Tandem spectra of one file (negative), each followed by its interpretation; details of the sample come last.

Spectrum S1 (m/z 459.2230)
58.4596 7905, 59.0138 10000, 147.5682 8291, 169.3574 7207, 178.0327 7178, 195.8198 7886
Tentative composition C22H35O10-. This ion alone may not settle the call. Some main peaks are unassigned, so the spectrum may be mixed. The spectrum may be mixed. Retention 27.0 min. CE 30.

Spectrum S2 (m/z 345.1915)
59.0138 10000 <C2H3O2->, 87.0087 2522 <C3H3O3->, 90.6551 2041, 112.3991 2430
Tentative composition C17H29O7-. The spectrum may be mixed. Retention 26.9 min. CE 30.

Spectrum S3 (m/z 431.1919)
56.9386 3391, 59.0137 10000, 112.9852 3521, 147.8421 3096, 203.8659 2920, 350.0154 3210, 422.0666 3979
Tentative composition C20H31O10-. This scan alone may not settle the call. Some main peaks are unassigned, so the spectrum may be mixed. The spectrum may be mixed. Retention 27.0 min. CE 30.

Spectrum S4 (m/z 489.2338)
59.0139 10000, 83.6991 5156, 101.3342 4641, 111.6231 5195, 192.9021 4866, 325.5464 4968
Tentative composition C23H37O11-. This scan alone may not settle the call. Some main peaks are unassigned, so the spectrum may be mixed. The spectrum may be mixed. Retention 27.0 min. CE 30.

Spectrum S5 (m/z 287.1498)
59.0138 10000 <C2H3O2->, 134.0091 1396, 203.9740 1847, 227.9730 1818, 253.1816 1733
Tentative composition C14H23O6-. The spectrum may be mixed. Retention 27.0 min. CE 30.

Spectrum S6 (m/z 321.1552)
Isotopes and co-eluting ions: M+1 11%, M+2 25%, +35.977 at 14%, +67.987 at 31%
59.0139 10000 <C2H3O2->, 61.9345 2671, 111.9867 2808, 188.0226 2671
Tentative composition C14H25O8-. Retention 26.9 min. CE 30.

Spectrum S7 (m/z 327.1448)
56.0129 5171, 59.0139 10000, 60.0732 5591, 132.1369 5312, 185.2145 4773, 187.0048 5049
Tentative composition C16H23O7-. This scan alone may not settle the call. Some main peaks are unassigned, so the spectrum may be mixed. The spectrum may be mixed. Retention 26.9 min. CE 30.

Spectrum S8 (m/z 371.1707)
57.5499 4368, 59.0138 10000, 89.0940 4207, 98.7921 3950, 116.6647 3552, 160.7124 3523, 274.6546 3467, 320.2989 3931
Tentative composition C18H27O8-. Some main peaks are unassigned, so the spectrum may be mixed. The spectrum may be mixed. Retention 27.0 min. CE 30.

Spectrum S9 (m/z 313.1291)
59.0138 10000 <C2H3O2->, 87.0087 4302 <C3H3O3->, 134.0140 3062
Tentative composition C15H21O7-. This scan alone may not settle the call. The spectrum may be mixed. Retention 26.9 min. CE 30.

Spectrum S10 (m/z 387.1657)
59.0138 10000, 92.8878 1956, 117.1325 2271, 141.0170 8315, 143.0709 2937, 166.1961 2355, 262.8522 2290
The ion is C18H27O9-. This scan alone may not settle the call. The spectrum may be mixed. Retention 27.0 min. CE 30.

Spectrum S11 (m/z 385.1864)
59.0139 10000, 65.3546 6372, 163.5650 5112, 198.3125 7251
The ion is C19H29O8-. This ion alone may not settle the call. Some main peaks are unassigned, so the spectrum may be mixed. The spectrum may be mixed. Retention 26.9 min. CE 30.

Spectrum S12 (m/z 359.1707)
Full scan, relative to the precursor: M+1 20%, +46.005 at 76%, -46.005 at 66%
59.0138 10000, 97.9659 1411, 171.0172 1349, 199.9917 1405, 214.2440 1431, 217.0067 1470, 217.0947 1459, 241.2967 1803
Tentative composition C17H27O8-. This scan alone may not settle the call. Retention 27.0 min. CE 30.

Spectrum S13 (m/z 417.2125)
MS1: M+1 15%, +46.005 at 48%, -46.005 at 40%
59.0139 10000 <C2H3O2->, 87.0088 2754 <C3H3O3->, 271.1527 2014, 378.9763 1874
Tentative composition C20H33O9-. Retention 26.9 min. CE 30.

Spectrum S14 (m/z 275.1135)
59.0138 10000 <C2H3O2->, 131.0689 2800, 143.0718 3467 <C7H11O3->
C12H19O7-; most likely C12H20O7 as [M-H]-. No structure assigned. The spectrum may be mixed. Retention 26.9 min. CE 30.

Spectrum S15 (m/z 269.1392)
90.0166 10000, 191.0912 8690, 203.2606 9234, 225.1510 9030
Tentative composition C14H21O5-. The spectrum may be mixed. Retention 26.9 min. CE 30.

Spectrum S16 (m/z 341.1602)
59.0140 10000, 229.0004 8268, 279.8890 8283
Tentative composition C17H25O7-. The spectrum may be mixed. Retention 26.9 min. CE 30.

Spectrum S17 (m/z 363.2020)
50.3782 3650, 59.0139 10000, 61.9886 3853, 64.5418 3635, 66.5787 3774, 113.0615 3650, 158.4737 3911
Tentative composition C17H31O8-. Some main peaks are unassigned, so the spectrum may be mixed. The spectrum may be mixed. Retention 26.9 min. CE 30.

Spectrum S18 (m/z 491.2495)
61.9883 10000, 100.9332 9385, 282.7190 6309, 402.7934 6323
Tentative composition C23H39O11-. This ion alone may not settle the call. Some main peaks are unassigned, so the spectrum may be mixed. The spectrum may be mixed. Retention 27.0 min. CE 30.

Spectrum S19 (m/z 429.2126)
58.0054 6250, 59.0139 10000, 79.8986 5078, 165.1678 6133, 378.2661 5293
Tentative composition C21H33O9-. This ion alone may not settle the call. Some main peaks are unassigned, so the spectrum may be mixed. The spectrum may be mixed. Retention 26.9 min. CE 30.

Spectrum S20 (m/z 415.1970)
53.9720 1809, 59.0139 10000 <C2H3O2->, 81.0352 2095 <C5H5O->, 284.8376 2007, 369.7479 2196
The ion is C20H31O9-. This scan alone may not settle the call. The spectrum may be mixed. Retention 26.9 min. CE 30.

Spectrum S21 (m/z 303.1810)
51.2360 2435, 56.3553 2542, 59.0137 10000 <C2H3O2->, 87.0087 5527 <C3H3O3->, 88.2856 2494, 160.2193 2812
Tentative composition C15H27O6-. The spectrum may be mixed. Retention 27.0 min. CE 30.

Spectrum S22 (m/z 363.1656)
59.0140 10000 <C2H3O2->, 61.9885 4683, 99.0457 4116 <C5H7O2->, 113.0618 3865
Tentative composition C16H27O9-. This scan alone may not settle the call. The spectrum may be mixed. Retention 26.9 min. CE 30.

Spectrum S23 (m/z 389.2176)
50.1009 1411, 50.3178 1467, 53.8711 1348, 59.0138 10000 <C2H3O2->, 59.0774 1185, 124.6849 1238, 189.4342 1486
The ion is C19H33O8-. This scan alone may not settle the call. The spectrum may be mixed. Retention 26.9 min. CE 30.

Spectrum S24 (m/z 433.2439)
59.0138 10000 <C2H3O2->, 87.0092 2397 <C3H3O3->, 137.1418 2266, 238.2340 2250
Tentative composition C21H37O9-. This ion alone may not settle the call. The spectrum may be mixed. Retention 26.9 min. CE 30.

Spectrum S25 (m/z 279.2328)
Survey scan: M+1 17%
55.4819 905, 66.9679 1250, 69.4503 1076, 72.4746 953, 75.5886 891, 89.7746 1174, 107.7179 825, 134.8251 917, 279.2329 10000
The ion is C18H31O2-. This scan alone may not settle the call. Retention 27.0 min. CE 30.

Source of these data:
Sample origin: Caenorhabditis elegans
Acquired on: Thermo Orbitrap ID-X Tribrid
Method: negative mode lipidomics, C18
Material: whole worms (day 1 adults)
Medium: NGM plates with OP50, 51 mM NaCl
Genotype: osm-8(dr170) mutant
Time: day 1 adult
Run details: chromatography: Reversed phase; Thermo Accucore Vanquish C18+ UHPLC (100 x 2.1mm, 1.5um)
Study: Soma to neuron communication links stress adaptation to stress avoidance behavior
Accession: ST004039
